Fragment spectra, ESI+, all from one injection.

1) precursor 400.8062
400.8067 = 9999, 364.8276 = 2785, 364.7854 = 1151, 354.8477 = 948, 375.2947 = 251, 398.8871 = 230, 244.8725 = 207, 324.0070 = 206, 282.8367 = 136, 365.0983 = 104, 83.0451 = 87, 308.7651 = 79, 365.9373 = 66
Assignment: Likely inorganic or metal-containing ion. Elutes at 1.5 min.

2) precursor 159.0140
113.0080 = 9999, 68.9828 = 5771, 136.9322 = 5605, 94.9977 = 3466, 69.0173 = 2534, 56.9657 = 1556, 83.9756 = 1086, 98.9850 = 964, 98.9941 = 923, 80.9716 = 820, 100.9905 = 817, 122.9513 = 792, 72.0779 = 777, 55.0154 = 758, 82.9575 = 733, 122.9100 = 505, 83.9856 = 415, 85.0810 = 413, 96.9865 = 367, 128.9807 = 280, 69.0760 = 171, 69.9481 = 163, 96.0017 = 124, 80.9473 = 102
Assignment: Losses from the precursor: CH2O2 to 113.0080, CH2O2 + H2O to 94.9977. Elutes at 2.0 min.

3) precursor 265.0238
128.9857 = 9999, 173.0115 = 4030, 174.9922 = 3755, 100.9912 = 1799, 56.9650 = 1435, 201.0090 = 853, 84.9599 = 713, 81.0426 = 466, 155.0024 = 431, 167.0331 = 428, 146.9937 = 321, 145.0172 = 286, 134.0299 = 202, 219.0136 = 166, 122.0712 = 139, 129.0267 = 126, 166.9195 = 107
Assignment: Reads as calcium adduct ion (CaC7H13O8+). Elutes at 1.9 min.

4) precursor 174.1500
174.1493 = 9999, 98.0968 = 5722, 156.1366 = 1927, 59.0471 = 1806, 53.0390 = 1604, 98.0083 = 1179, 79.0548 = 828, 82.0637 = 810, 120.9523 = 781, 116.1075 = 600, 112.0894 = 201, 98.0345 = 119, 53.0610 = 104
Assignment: Ion formula C9H20NO2+; adduct and structure open. Elutes at 1.8 min.
Annotated peaks: 174.1493: precursor; 116.1075: C6H14NO+ (C3H6O lost); 98.0968: C6H12N+ (C3H8O2 lost); 79.0548: C6H7+ (C3H13NO2 lost); 53.0390: C4H5+
Ranked candidates for C9H21NO3 [M+H-H2O]+: Triisopropanolamine, CC(O)CN(CC(C)O)CC(C)O 30%; other 70%

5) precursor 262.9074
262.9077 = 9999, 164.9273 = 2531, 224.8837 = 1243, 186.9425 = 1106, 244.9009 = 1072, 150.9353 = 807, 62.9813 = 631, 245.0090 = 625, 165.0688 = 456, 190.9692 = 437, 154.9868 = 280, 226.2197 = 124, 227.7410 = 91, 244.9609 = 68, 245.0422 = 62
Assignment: Likely inorganic or metal-containing ion. Elutes at 1.8 min.

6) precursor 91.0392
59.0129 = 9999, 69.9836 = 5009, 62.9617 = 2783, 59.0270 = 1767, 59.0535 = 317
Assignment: Likely formula C3H6O3 ([M+H]+, ion C3H7O3+). Elutes at 1.9 min.
Annotated peaks: 59.0129: C2H3O2+ (CH4O lost)
Ranked candidates for C3H6O3 [M+H]+: Methoxyacetic acid, COCC(=O)O 28%; Dimethyl carbonate, COC(=O)OC 5%; 3-methoxyoxiran-2-ol, COC1OC1O 4%; other 63%

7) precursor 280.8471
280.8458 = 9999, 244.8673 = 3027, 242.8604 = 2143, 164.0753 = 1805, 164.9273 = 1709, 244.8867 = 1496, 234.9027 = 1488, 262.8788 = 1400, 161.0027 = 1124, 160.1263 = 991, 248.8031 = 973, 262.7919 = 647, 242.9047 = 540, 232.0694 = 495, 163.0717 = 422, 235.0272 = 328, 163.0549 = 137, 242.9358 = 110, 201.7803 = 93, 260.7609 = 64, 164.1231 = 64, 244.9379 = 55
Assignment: Likely inorganic or metal-containing ion. Elutes at 1.7 min.

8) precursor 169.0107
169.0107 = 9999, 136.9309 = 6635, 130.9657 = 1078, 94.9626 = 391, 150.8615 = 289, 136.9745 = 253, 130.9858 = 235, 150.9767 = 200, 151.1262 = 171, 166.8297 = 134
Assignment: Likely inorganic or metal-containing ion. Elutes at 1.8 min.

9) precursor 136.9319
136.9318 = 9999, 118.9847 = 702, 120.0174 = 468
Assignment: Likely inorganic or metal-containing ion. A better scan would help confirm this. Elutes at 1.5 min.

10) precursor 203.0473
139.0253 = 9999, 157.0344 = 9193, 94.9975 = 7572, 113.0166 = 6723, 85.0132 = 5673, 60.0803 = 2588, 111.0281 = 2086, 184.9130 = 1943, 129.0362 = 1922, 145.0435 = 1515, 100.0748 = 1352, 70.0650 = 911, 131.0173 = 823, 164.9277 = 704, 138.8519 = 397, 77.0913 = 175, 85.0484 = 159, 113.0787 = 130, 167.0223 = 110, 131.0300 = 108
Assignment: Unknown. Elutes at 1.9 min.

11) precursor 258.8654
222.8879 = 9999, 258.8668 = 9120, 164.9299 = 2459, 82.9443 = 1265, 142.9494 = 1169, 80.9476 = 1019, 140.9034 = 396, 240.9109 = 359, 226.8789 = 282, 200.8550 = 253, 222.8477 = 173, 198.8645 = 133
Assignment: Likely inorganic or metal-containing ion. Elutes at 1.4 min.

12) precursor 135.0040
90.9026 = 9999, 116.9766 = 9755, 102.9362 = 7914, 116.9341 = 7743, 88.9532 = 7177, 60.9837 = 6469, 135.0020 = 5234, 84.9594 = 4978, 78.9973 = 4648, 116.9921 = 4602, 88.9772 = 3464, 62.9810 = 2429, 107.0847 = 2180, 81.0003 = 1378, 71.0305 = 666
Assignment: Likely inorganic or metal-containing ion. Elutes at 1.9 min.

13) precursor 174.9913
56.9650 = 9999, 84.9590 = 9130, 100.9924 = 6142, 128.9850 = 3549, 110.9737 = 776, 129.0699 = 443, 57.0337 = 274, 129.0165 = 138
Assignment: Likely inorganic or metal-containing ion. Elutes at 1.9 min.

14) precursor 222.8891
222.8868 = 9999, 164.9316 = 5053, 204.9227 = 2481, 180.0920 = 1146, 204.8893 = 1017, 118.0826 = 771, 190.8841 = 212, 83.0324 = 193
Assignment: Likely inorganic or metal-containing ion. A better scan would help confirm this. Elutes at 1.7 min.

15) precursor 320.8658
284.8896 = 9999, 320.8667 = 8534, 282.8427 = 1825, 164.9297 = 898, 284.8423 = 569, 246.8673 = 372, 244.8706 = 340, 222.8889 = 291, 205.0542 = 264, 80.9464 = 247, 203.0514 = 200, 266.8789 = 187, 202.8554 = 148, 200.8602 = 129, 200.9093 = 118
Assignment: Likely inorganic or metal-containing ion. Elutes at 1.4 min.

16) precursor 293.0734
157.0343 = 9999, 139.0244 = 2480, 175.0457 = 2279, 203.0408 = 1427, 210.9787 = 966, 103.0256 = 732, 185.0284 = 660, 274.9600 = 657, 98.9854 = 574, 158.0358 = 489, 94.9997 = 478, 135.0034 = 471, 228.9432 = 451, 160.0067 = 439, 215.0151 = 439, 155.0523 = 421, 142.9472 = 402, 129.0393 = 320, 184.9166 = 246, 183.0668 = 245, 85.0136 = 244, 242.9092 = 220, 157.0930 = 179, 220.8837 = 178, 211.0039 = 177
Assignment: Ranked ion formulas (unconfirmed): C8H13N4O8+ 0.11. Elutes at 2.0 min.

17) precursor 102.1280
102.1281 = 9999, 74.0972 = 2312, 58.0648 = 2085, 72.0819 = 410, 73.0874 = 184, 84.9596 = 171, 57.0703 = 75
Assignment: Likely Triethylamine, CCN(CC)CC (C6H15N, [M+H]+). Likely class: Organonitrogen compounds. Elutes at 1.9 min.
Annotated peaks: 102.1281: precursor; 74.0972: C4H12N+ (C2H4 lost); 58.0648: C3H8N+ (C3H8 lost)
Ranked candidates for C6H15N [M+H]+: Triethylamine, CCN(CC)CC 77%; other 23%

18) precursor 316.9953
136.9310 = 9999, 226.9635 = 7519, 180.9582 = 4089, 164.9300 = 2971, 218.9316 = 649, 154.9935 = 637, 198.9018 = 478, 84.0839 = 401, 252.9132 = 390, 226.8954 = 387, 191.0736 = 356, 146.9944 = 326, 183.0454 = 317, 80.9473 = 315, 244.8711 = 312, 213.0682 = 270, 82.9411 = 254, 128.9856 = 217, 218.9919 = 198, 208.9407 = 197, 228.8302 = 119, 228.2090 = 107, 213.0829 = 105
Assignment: Likely inorganic or metal-containing ion. Elutes at 1.9 min.

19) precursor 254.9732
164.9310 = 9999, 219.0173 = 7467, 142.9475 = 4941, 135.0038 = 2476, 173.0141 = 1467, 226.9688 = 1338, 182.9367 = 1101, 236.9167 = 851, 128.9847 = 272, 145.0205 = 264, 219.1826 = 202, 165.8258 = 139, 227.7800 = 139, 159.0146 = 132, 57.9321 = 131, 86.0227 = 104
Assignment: Likely inorganic or metal-containing ion. Elutes at 2.0 min.

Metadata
Source: Mus musculus
Instrument: 6545 Q-TOF LC/MS
Run details: treatment: untreated; health: healthy; latitude and longitude as deposited: 40.00 N, 83.02 W; extract: chloroform-methanol-water (1:3:1); material: bronchoalveolar lavage fluid
Study: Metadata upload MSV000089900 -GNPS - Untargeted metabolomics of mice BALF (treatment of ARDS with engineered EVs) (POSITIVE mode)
